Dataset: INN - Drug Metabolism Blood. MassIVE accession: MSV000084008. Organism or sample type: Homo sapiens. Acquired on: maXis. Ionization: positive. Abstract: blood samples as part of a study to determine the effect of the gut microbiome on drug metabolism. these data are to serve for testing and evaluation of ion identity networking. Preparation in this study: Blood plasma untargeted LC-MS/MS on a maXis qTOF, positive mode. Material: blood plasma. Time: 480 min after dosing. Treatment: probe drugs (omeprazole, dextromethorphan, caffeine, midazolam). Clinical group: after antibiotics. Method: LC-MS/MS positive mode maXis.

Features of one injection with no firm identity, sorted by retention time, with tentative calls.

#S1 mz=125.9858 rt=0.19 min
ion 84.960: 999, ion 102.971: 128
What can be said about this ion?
Likely calcium adduct ion: CaC3H4NO2+. A better scan would help confirm this. Estimated probability 0.86.

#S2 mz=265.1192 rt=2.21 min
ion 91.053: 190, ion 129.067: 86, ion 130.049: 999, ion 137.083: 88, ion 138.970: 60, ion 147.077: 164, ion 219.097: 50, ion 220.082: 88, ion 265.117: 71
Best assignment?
[M+H]+ of C13H16N2O4, probably Phenylacetylglutamine, NC(=O)CCC(NC(=O)Cc1ccccc1)C(=O)O. Class: Carboxylic acids and derivatives. Estimated probability 0.74.
Peak assignments: m/z 265.117 precursor; m/z 147.077 C5H11N2O3+ (piece *NC(CCC(N)=O)C(=O)O); m/z 137.083 C5H13O4+; m/z 130.049 C5H8NO3+ (piece *C(CCC(N)=O)C(=O)O); m/z 129.067 C5H9N2O2+; m/z 91.053 C7H7+ benzyl/tropylium
Possible structures for C13H16N2O4 [M+H]+ (probability): Phenylacetylglutamine, NC(=O)CCC(NC(=O)Cc1ccccc1)C(=O)O: 74%; something else: 26%

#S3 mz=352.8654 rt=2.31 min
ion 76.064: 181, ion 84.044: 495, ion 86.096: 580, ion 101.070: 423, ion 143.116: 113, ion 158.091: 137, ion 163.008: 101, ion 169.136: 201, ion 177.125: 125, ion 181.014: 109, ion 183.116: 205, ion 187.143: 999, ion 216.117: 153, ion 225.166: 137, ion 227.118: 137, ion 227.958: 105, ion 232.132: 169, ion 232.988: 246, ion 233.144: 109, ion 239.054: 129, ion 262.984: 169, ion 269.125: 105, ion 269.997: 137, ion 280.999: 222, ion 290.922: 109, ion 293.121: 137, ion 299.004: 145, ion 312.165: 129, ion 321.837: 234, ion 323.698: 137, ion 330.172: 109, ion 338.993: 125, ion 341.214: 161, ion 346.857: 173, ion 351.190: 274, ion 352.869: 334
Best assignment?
Small ions: 101.070 C4H9N2O+, 86.096 C5H12N+. Possible markers: 86.096 (leucine or isoleucine immonium).

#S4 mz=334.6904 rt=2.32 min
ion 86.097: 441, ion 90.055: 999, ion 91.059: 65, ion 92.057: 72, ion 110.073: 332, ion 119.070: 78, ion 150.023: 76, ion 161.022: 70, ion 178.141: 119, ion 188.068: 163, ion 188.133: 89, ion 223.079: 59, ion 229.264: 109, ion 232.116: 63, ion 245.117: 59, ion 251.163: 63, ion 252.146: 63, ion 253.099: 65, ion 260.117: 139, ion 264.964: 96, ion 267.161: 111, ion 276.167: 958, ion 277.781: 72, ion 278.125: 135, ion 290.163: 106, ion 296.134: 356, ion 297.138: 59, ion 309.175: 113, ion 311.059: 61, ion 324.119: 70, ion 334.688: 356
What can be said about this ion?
Small ions: 119.070 C5H11O3+, 90.055 C3H8NO2+, 86.097 C5H12N+. Possible markers: 86.097 (leucine or isoleucine immonium).

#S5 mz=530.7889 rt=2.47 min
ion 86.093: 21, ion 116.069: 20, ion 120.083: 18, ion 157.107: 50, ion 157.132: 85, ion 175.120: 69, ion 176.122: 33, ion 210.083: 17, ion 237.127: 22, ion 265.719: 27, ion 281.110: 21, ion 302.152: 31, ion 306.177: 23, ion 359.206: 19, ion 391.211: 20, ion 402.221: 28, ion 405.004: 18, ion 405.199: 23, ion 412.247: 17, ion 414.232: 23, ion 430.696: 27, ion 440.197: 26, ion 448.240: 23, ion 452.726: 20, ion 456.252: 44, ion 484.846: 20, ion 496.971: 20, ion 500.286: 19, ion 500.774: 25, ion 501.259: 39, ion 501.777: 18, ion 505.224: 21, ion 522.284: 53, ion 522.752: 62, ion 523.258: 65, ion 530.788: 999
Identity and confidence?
Precursor loses CH2O to 500.774. Small ions: 116.069 C5H10NO2+.

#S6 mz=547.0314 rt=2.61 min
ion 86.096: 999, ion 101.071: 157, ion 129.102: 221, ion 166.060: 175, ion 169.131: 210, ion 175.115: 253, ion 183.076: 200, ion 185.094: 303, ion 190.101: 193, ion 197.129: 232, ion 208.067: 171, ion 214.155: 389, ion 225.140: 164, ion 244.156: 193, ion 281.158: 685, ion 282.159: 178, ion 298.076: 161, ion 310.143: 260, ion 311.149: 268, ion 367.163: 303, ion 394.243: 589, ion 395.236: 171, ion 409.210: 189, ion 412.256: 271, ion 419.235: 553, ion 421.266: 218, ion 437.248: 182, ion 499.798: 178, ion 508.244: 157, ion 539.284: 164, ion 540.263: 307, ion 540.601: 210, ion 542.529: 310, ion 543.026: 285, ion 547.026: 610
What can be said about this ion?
Small ions: 101.071 C4H9N2O+, 86.096 C5H12N+. Possible markers: 86.096 (leucine or isoleucine immonium).

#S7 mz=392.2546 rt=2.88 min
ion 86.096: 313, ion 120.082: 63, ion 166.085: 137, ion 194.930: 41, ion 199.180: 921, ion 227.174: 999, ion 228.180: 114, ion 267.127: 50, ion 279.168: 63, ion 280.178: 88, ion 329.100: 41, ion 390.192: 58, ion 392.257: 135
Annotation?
Tentatively Leu-Leu-Phe, CC(C)CC(N)C(=O)NC(CC(C)C)C(=O)NC(Cc1ccccc1)C(=O)O or a related isomer (C21H33N3O4, [M+H]+). Class: Polypeptides. Estimated probability 0.52.
Peak assignments: m/z 392.257 precursor; m/z 279.168 C15H23N2O3+; m/z 227.174 C12H23N2O2+; m/z 199.180 C11H23N2O+; m/z 166.085 C9H12NO2+; m/z 120.082 C8H10N+; m/z 86.096 C5H12N+
Possible structures for C21H33N3O4 [M+H]+ (probability): Leu-Leu-Phe, CC(C)CC(N)C(=O)NC(CC(C)C)C(=O)NC(Cc1ccccc1)C(=O)O: 6%; Ile-Leu-Phe, CCC(C)C(N)C(=O)NC(CC(C)C)C(=O)NC(Cc1ccccc1)C(=O)O: 6%; Ile-Ile-Phe, CCC(C)C(N)C(=O)NC(C(=O)NC(Cc1ccccc1)C(=O)O)C(C)CC: 4%; Leu-Ile-Phe, CCC(C)C(NC(=O)C(N)CC(C)C)C(=O)NC(Cc1ccccc1)C(=O)O: 4%; something else: 80%

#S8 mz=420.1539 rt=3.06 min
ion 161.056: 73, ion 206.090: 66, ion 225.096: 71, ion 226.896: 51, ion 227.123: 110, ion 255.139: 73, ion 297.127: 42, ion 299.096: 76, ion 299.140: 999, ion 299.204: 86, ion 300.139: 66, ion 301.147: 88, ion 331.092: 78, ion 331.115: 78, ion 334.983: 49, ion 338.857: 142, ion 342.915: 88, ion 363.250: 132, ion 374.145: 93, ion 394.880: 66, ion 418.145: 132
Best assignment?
Best ion formula, uncertain: C20H26N3O5S+. A better scan would help confirm this. Estimated probability 0.72.
Peak assignments: m/z 331.092 C20H15N2OS+ loss of H11NO4; m/z 299.096 C14H19O5S+; m/z 227.123 C11H19N2OS+; m/z 225.096 C12H17O2S+; m/z 161.056 C5H9N2O4+

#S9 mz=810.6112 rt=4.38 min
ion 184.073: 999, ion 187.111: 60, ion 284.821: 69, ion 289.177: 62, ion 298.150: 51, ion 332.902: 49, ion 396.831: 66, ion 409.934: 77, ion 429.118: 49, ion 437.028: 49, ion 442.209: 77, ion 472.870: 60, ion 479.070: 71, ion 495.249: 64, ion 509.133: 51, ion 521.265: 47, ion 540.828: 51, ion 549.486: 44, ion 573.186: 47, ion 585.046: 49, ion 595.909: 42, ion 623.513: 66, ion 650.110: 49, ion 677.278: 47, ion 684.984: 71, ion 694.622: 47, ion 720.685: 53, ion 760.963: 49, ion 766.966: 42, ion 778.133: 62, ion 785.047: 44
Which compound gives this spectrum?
A weak lead: PC 38:4, C46H84NO8P, [M+H]+. A better scan would help confirm this. Estimated probability 0.62.
Peak assignments: m/z 694.622 C43H85NO3P+; m/z 623.513 C38H72O4P+; m/z 289.177 C18H25O3+; m/z 187.111 C13H15O+; m/z 184.073 C5H15NO4P+

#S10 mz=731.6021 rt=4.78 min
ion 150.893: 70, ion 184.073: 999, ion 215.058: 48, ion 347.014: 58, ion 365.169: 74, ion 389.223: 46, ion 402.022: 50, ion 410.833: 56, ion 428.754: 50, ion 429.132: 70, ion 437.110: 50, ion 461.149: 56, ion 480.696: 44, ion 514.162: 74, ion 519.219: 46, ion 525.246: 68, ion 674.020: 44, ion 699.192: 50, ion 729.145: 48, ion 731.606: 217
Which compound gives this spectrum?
Best ion formula, uncertain: C41H84N2O6P+. Estimated probability 0.89.
Peak assignments: m/z 731.606 precursor; m/z 184.073 C5H15NO4P+

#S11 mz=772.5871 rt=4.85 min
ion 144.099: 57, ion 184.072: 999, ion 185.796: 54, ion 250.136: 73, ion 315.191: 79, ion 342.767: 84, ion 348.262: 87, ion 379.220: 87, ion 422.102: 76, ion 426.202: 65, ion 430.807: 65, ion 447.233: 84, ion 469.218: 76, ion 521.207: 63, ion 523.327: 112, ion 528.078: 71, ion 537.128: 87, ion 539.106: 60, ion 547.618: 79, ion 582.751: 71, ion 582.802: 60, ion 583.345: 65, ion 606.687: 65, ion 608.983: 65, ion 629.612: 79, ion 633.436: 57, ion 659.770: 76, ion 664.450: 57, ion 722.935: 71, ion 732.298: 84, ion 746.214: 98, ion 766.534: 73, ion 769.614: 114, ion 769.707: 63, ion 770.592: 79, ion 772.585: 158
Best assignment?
Best ion formula, uncertain: C43H83NO8P+. Class: Glycerophospholipids. Estimated probability 0.75.
Peak assignments: m/z 772.585 precursor; m/z 629.612 C39H81O5+; m/z 547.618 C39H79+; m/z 315.191 C13H32O6P+; m/z 184.072 C5H15NO4P+

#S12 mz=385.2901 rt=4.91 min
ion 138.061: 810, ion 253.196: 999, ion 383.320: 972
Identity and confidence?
Best ion formula, uncertain: C22H41O5+. This ion alone may not settle the call.

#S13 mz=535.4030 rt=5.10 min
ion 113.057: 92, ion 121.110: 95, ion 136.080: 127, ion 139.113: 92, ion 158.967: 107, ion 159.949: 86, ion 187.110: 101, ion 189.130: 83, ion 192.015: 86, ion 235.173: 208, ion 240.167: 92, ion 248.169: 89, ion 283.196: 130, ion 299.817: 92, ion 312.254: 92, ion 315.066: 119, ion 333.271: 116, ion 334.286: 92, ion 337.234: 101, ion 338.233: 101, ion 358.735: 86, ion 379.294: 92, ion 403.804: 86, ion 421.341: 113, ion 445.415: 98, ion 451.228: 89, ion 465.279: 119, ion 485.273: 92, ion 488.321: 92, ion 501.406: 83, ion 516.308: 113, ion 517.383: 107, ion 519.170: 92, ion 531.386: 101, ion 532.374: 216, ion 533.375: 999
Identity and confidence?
Best ion formula, uncertain: C32H55O6+. A better scan would help confirm this. Some main peaks are unassigned, so the spectrum may be mixed.

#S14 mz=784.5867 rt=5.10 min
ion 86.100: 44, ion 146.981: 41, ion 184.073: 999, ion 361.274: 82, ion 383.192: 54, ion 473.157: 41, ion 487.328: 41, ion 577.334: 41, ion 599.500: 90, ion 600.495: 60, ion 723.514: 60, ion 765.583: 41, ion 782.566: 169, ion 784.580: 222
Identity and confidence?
Probably PC 36:3, C44H82NO8P, as [M+H]+. Estimated probability 0.82.
Peak assignments: m/z 784.580 precursor; m/z 600.495 C38H66NO4+; m/z 599.500 C39H67O4+; m/z 361.274 C23H37O3+; m/z 184.073 C5H15NO4P+

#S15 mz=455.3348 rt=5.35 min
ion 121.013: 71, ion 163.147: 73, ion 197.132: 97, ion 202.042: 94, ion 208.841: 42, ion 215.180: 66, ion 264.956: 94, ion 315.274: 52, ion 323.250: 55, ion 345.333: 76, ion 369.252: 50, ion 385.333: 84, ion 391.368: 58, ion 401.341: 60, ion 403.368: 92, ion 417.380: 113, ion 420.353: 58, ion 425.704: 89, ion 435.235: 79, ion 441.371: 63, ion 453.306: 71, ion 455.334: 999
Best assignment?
Best ion formula, uncertain: C24H48NaO6+. This ion alone may not settle the call.

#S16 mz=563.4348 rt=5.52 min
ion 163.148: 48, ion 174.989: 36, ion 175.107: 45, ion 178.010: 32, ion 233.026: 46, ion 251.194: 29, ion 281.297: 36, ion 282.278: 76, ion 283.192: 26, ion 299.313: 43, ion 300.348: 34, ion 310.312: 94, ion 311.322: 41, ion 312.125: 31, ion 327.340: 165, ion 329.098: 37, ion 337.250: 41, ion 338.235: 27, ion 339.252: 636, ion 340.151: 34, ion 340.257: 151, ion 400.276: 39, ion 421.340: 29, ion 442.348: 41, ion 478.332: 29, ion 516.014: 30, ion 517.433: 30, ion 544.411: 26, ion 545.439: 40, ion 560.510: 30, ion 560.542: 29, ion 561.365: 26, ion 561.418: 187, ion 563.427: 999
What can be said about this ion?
Best ion formula, uncertain: C32H60NaO6+. A better scan would help confirm this.
